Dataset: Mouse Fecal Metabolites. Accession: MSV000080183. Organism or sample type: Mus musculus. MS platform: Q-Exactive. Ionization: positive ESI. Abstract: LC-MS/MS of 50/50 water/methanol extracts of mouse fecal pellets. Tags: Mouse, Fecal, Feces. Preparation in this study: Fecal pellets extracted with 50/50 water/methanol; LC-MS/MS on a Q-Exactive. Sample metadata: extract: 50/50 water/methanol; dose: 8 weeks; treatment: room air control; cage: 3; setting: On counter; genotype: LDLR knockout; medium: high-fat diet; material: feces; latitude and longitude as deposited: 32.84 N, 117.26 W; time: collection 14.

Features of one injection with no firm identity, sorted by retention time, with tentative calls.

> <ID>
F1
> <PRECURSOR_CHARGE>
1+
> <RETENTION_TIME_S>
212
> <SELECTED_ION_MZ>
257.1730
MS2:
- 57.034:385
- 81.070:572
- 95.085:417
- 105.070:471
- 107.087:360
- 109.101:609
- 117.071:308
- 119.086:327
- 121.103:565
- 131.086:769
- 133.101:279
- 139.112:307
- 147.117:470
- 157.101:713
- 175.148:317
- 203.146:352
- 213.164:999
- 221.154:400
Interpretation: Fragments with one fitting formula: 109.101 C8H13+, 95.085 C7H11+, 81.070 C6H9+, 57.034 C3H5O+. No formula scored well. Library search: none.

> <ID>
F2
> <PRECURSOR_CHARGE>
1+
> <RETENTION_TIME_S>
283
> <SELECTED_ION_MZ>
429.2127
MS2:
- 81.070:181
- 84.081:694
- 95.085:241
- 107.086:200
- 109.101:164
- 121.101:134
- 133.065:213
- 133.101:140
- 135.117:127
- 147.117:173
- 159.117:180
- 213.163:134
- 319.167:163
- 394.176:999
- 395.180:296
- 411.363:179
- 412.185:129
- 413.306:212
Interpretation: Best ion formula, uncertain: C22H29N4O5+. Another ion of the same compound would help confirm this. Estimated probability 0.57.
Fragment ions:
  m/z 412.185 C22H26N3O5+ (NH3 lost)
  m/z 394.176 C22H24N3O4+ (H2O + NH3 lost)
  m/z 319.167 C17H23N2O4+
  m/z 213.163 C16H21+
  m/z 159.117 C12H15+
  m/z 147.117 C11H15+
  m/z 135.117 C10H15+
  m/z 133.101 C10H13+
  m/z 133.065 C9H9O+
  m/z 121.101 C9H13+
  m/z 109.101 C8H13+
  m/z 107.086 C8H11+
  m/z 95.085 C7H11+
  m/z 84.081 C5H10N+
  m/z 81.070 C6H9+

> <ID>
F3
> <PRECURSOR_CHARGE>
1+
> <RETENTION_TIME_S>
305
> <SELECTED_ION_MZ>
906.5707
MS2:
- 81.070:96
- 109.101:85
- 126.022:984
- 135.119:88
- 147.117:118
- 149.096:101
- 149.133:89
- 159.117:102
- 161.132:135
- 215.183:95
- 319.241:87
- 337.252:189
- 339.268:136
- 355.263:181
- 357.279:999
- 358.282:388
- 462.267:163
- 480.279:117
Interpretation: Fragments with one fitting formula: 161.132 C12H17+, 159.117 C12H15+, 149.133 C11H17+, 147.117 C11H15+, 109.101 C8H13+, 81.070 C6H9+. No formula scored well. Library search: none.

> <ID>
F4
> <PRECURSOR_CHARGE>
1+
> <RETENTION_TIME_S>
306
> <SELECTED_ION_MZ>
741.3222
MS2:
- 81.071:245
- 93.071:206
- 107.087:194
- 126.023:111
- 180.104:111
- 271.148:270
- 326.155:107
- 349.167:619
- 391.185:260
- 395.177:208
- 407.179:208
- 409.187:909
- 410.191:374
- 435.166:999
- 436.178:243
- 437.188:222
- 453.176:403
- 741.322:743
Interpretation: Fragments with one fitting formula: 107.087 C8H11+, 93.071 C7H9+, 81.071 C6H9+. No formula scored well. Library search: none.

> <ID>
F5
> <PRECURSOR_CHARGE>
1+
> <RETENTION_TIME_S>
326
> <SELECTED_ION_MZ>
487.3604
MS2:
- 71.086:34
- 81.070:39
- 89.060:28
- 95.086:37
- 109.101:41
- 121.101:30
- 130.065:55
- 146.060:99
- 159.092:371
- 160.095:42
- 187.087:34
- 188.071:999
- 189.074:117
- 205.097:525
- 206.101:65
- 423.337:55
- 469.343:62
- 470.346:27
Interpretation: Fragments with one fitting formula: 159.092 C10H11N2+, 130.065 C9H8N+. Often a marker: 159.092 (tryptophan immonium); isomers are possible. No formula scored well. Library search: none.
